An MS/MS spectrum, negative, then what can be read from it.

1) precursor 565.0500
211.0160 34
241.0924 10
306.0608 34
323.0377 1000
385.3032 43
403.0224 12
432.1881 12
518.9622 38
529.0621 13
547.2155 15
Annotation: Tentatively Uridine diphosphate glucose, O=c1nc(O)ccn1C1OC(COP(=O)(O)OP(=O)(O)OC2OC(CO)C(O)C(O)C2O)C(O)C1O or a related isomer (C15H24N2O17P2, [M-H]-).

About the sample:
Acquired on: LTQ-FT
